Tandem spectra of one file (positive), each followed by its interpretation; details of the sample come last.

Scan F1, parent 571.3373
527.347[100%] = C31H47N2O5+ (loss of CO2),571.336[26%] = C32H47N2O7+ precursor,178.122[12%] = C11H16NO+,509.336[9%] = C31H45N2O4+ (loss of CH2O3),150.091[8%] = C9H12NO+,318.242[7%] = C20H32NO2+,133.065[7%] = C9H9O+,450.300[6%] = C29H40NO3+,
94.066[5%],96.082[5%],133.103[5%],196.133[5%] = C11H18NO2+,105.071[5%],468.312[4%] = C29H42NO4+
Identity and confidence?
C32H47N2O7+; most likely C32H46N2O7 as [M+H]+. No structure assigned. Observed at 405 s.

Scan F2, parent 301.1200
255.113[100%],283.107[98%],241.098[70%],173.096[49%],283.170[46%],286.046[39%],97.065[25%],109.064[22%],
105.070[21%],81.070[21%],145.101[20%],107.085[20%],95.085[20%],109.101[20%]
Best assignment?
Losses from the precursor: CH2O2 to 255.113, C2H4O2 to 241.098. Fragments with one fitting formula: 145.101 C11H13+, 109.101 C8H13+, 109.064 C7H9O+, 107.085 C8H11+, 105.070 C8H9+, 97.065 C6H9O+, 95.085 C7H11+, 81.070 C6H9+. No confident formula. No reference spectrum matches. Observed at 358 s.

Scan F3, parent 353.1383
293.116[100%] = C19H17O3+ (loss of C2H4O2),139.075[87%] = C8H11O2+,321.110[82%] = C20H17O4+ (loss of CH4O),335.186[62%],157.086[56%] = C8H13O3+,306.088[53%] = C19H14O4+•,261.090[52%] = C18H13O2+ (loss of C3H8O3),289.085[47%] = C19H13O3+ (loss of C2H8O2),
109.065[46%] = C7H9O+,317.175[45%],318.178[45%],107.085[37%] = C8H11+,159.117[37%] = C12H15+,145.101[36%] = C11H13+
Best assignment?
Ion formula probably C21H21O5+. Observed at 416 s.

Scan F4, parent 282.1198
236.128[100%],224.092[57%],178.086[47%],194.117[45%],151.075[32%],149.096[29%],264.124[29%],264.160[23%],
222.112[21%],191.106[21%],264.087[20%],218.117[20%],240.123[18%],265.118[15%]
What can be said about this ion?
Reads as calcium adduct ion (CaC13H24NOS+). Observed at 52 s.

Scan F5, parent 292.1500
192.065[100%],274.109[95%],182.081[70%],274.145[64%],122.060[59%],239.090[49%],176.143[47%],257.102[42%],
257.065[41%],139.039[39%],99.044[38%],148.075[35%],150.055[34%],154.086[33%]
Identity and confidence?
Fragments with one fitting formula: 154.086 C8H12NO2+, 139.039 C7H7O3+, 122.060 C7H8NO+, 99.044 C5H7O2+. No confident formula. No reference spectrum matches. Observed at 138 s.

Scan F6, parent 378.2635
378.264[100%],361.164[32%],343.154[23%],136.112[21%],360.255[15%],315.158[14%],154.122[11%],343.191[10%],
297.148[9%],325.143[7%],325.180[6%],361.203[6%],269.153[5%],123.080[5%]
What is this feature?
C22H36NO4+; most likely C22H35NO4 as [M+H]+. No structure assigned. Observed at 420 s.

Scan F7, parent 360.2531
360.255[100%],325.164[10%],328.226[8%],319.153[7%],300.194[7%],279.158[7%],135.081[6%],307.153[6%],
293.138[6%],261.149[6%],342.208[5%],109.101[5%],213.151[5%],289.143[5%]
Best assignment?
Losses from the precursor: CH4O to 328.226. Fragments with one fitting formula: 135.081 C9H11O+, 109.101 C8H13+. No confident formula. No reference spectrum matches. Observed at 375 s.

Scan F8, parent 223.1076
223.108[100%] = C11H15N2O3+ precursor,205.097[30%] = C11H13N2O2+ (loss of H2O),205.134[12%],177.102[10%] = C10H13N2O+ (loss of CH2O2),178.086[4%] = C10H12NO2+ (loss of CH3NO),205.061[4%],179.082[4%] = C9H11N2O2+ (loss of C2H4O),195.112[3%] = C10H15N2O2+ (loss of CO),
206.080[3%] = C11H12NO3+ (loss of NH3),179.117[3%] = C10H15N2O+ (loss of CO2),163.086[3%] = C9H11N2O+ (loss of C2H4O2),187.086[2%] = C11H11N2O+ (loss of 2 H2O),164.090[2%],163.111[2%]
What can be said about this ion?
C11H15N2O3+; most likely C11H14N2O3 as [M+H]+. No structure assigned. Observed at 100 s.

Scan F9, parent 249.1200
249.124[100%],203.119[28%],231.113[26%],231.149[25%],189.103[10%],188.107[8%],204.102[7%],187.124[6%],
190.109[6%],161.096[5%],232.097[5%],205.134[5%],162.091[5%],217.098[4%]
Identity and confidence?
No confident formula. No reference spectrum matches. Observed at 208 s.

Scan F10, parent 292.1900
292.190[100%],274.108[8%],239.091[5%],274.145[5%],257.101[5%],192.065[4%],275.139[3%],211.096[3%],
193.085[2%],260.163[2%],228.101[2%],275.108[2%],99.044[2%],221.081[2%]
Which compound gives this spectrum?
Losses from the precursor: CH4O to 260.163. Fragments with one fitting formula: 99.044 C5H7O2+. No confident formula. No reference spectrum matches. Observed at 162 s.

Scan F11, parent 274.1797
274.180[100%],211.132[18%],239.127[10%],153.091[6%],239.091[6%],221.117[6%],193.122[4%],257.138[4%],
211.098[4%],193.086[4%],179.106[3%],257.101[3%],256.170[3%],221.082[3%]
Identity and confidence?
Losses from the precursor: H2O to 256.170. No confident formula. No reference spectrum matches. Observed at 253 s.

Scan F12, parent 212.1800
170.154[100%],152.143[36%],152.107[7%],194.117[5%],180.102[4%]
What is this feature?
No confident formula. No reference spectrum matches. Observed at 311 s.

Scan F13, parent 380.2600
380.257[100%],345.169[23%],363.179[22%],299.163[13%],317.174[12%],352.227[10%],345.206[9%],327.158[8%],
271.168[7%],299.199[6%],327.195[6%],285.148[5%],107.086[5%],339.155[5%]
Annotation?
Fragments with one fitting formula: 107.086 C8H11+. No confident formula. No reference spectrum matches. Observed at 482 s.

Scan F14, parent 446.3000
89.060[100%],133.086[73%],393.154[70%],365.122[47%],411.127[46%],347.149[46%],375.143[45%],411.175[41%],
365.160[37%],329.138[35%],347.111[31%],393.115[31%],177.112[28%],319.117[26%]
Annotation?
Fragments with one fitting formula: 89.060 C4H9O2+. No confident formula. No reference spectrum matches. Observed at 255 s.

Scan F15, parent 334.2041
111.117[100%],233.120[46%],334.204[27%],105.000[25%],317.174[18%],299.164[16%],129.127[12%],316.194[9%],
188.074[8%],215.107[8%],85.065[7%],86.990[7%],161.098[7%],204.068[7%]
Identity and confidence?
Ranked ion formulas (unconfirmed): C16H32NO4S+ (score 0.84, explains 66%). If right, neutral C16H31NO4S, [M+H]+. If C16H32NO4S+: peaks explained: 316.194 C16H30NO3S+, 233.120 C11H21O3S+, 204.068 C8H14NO3S+, 188.074 C8H14NO2S+, 129.127 C8H17O+, 111.117 C8H15+, 105.000 C3H5O2S+, 86.990 C3H3OS+, 85.065 C5H9O+. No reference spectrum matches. Observed at 483 s.
